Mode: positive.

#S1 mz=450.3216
**++++, above 70% of base peak** 113.0964 [C7H13O+]
**+++, 30-70%** 85.1017 [C6H13+], 149.0237 [C8H5O3+]
**++, 10-30%** 85.0654 [C5H9O+], 93.0702 [C7H9+], 95.0858 [C7H11+], 127.1119 [C8H15O+], 127.1478 [C9H19+], 405.3190
**+, below 10%** 77.0401 [C6H5+], 80.9482, 109.1013 [C8H13+], 121.0652 [C8H9O+], 138.1282, 143.0862 [C11H11+], 151.8067, 194.0480, 246.2447 [C14H32NO2+], 447.2845
-> Likely formula C26H40O5 ([M+NH4]+, ion C26H44NO5+). Confidence 0.80. Eluted at 7.1 min.

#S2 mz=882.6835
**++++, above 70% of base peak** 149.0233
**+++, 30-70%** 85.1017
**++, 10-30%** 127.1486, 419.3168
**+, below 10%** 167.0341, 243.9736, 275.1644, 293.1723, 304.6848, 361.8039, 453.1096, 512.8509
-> Small ions: 127.1486 C9H19+, 85.1017 C6H13+. Eluted at 6.8 min.

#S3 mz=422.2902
**++++, above 70% of base peak** 85.0653 [C5H9O+]
**+++, 30-70%** 149.0234 [C8H5O3+]
**++, 10-30%** 85.1016 [C6H13+]
**+, below 10%** 87.0445, 113.0962 [C7H13O+], 127.1483, 195.1223, 377.3260
-> Likely formula C24H36O5 ([M+NH4]+, ion C24H40NO5+). Confidence 0.72. Eluted at 7.0 min.

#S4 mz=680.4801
**++++, above 70% of base peak** 495.2653 [C30H40O4P+]
**+++, 30-70%** 383.1402 [C22H24O4P+], 439.2029 [C26H32O4P+], 551.3278 [C34H48O4P+], 607.3907 [C38H56O4P+], 663.4530 [C42H64O4P+]
**+, below 10%** 95.0858, 327.0776, 353.3234, 551.2455
-> Likely Tris(2,4-di-tert-butylphenyl)phosphate, CC(C)(C)c1ccc(OP(=O)(Oc2ccc(C(C)(C)C)cc2C(C)(C)C)Oc2ccc(C(C)(C)C)cc2C(C)(C)C)c(C(C)(C)C)c1 (C42H63O4P, [M+NH4]+). Confidence 0.75. Eluted at 7.2 min.
Possible structures for C42H63O4P [M+NH4]+ (probability): 75% Tris(2,4-di-tert-butylphenyl)phosphate, CC(C)(C)c1ccc(OP(=O)(Oc2ccc(C(C)(C)C)cc2C(C)(C)C)Oc2ccc(C(C)(C)C)cc2C(C)(C)C)c(C(C)(C)C)c1; 25% none of these

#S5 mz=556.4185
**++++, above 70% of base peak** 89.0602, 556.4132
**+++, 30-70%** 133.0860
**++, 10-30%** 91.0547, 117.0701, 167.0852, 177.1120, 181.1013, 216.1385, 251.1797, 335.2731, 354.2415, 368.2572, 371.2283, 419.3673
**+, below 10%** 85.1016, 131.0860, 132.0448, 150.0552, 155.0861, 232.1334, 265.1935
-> Small ions: 89.0602 C4H9O2+, 85.1016 C6H13+. Possible markers: 89.0602 (polyethylene glycol unit). Eluted at 6.9 min.

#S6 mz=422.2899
**++++, above 70% of base peak** 85.0653 [C5H9O+]
**++, 10-30%** 85.1016 [C6H13+], 91.0547 [C7H7+]
**+, below 10%** 80.9486, 87.0446, 92.0585, 113.0964, 142.1833, 149.0232 [C8H5O3+], 164.8503, 190.1081, 293.1768, 328.8252, 377.3258
-> Ion formula probably C24H40NO5+. Confidence 0.80. Eluted at 6.9 min.

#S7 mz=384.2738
**++++, above 70% of base peak** 142.0498 [C6H8NO3+]
**+++, 30-70%** 160.0603 [C6H10NO4+]
**++, 10-30%** 96.0448 [C5H6NO+], 114.0551 [C5H8NO2+]
**+, below 10%** 81.0703, 83.0859, 95.0858 [C7H11+], 97.0288, 98.0604, 109.1013, 111.1169, 143.0333 [C6H7O4+]
-> Likely formula C21H37NO5 ([M+H]+, ion C21H38NO5+). Confidence 0.71. Eluted at 6.8 min.

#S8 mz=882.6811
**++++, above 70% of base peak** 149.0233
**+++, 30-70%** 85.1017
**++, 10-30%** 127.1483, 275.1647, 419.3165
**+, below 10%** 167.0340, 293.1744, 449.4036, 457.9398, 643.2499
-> Small ions: 127.1483 C9H19+, 85.1017 C6H13+. Eluted at 6.7 min.

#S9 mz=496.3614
**++++, above 70% of base peak** 141.1273 [C9H17O+]
**+++, 30-70%** 123.1169 [C9H15+]
**++, 10-30%** 81.0705 [C6H9+], 85.0654 [C5H9O+], 85.1016 [C6H13+], 149.0234 [C8H5O3+], 159.1379 [C9H19O2+]
**+, below 10%** 127.1479 [C9H19+], 133.0857, 143.9289, 167.0342, 189.0571, 238.0334, 293.1771, 455.3108
-> Ion formula probably C28H50NO6+. Confidence 0.72. Eluted at 6.8 min.

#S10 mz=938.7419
**++++, above 70% of base peak** 85.1017 [C6H13+]
**+++, 30-70%** 149.0235 [C8H5O3+]
**++, 10-30%** 141.1638 [C10H21+], 289.1788 [C18H25O3+], 447.3452 [C28H47O4+]
**+, below 10%** 99.1174 [C7H15+], 134.8569, 307.1905 [C18H27O4+], 526.8300
-> Ion formula probably C58H100NO8+. Another ion of the same compound would help confirm this. Confidence 0.60. Eluted at 7.0 min.

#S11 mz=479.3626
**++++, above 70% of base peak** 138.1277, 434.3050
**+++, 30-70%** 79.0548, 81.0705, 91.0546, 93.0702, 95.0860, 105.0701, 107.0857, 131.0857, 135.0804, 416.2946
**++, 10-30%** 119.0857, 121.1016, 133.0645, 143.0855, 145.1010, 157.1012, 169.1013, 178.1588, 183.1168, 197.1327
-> Neutral losses: C2H7N to 434.3050. Formula candidates: C31H47N2O2+ 0.18. Eluted at 6.7 min.

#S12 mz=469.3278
**++++, above 70% of base peak** 469.3283 [C28H46NaO4+ (precursor)]
**+, below 10%** 95.0860 [C7H11+], 133.0859, 149.0234 [C8H5O3+], 388.1536
-> Composition C28H46NaO4+; not identified further. A better scan would help confirm this. Confidence 0.91. Eluted at 7.3 min.
Possible structures for C28H46O4 [M+Na]+ (probability): 28% Didecyl phthalate, CCCCCCCCCCOC(=O)c1ccccc1C(=O)OCCCCCCCCCC; 8% bis(3-ethyl-2-methylheptan-2-yl) benzene-1,2-dicarboxylate, CCCCC(CC)C(C)(C)OC(=O)c1ccccc1C(=O)OC(C)(C)C(CC)CCCC; 4% bis(2-propylheptyl) benzene-1,2-dicarboxylate, CCCCCC(CCC)COC(=O)c1ccccc1C(=O)OCC(CCC)CCCCC; 4% didecan-2-yl benzene-1,2-dicarboxylate, CCCCCCCCC(C)OC(=O)c1ccccc1C(=O)OC(C)CCCCCCCC; 56% none of these

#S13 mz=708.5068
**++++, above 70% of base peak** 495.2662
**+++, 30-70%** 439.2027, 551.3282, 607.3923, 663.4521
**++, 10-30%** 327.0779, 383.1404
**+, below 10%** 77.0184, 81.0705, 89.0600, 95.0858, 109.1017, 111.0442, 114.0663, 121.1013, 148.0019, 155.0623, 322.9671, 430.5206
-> Neutral losses: C2H7N to 663.4521. Formula candidates: C40H70NO9+ 0.40. Eluted at 7.1 min.

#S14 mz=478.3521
**++++, above 70% of base peak** 141.1273 [C9H17O+]
**+++, 30-70%** 85.1017 [C6H13+], 123.1169 [C9H15+], 149.0233 [C8H5O3+]
**+, below 10%** 81.0704 [C6H9+], 83.0861, 97.1016, 127.1482 [C9H19+], 275.1642, 433.3454
-> Ion formula probably C28H48NO5+. Confidence 0.81. Eluted at 7.3 min.

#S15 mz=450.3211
**++++, above 70% of base peak** 113.0963 [C7H13O+], 149.0233 [C8H5O3+]
**+++, 30-70%** 127.1118 [C8H15O+]
**++, 10-30%** 85.1016 [C6H13+], 93.0702 [C7H9+], 95.0859 [C7H11+], 109.1016 [C8H13+]
**+, below 10%** 81.0705 [C6H9+], 91.0548 [C7H7+], 105.0703 [C8H9+], 121.0651 [C8H9O+], 121.1013 [C9H13+], 123.1167 [C9H15+], 127.1478 [C9H19+], 138.1277, 141.1267 [C9H17O+], 240.1362, 268.9210, 405.3155, 409.3442, 423.1999
-> Likely formula C26H40O5 ([M+NH4]+, ion C26H44NO5+). Confidence 0.82. Eluted at 7.1 min.

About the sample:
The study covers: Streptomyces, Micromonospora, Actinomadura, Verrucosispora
Instrument: Q Exactive
Sample: medium: medium A1; time: 7 days; strain: PTE-026; method: Q Exactive, C18, positive mode; material: bacterial culture crude extract; extract: ethyl acetate
Title: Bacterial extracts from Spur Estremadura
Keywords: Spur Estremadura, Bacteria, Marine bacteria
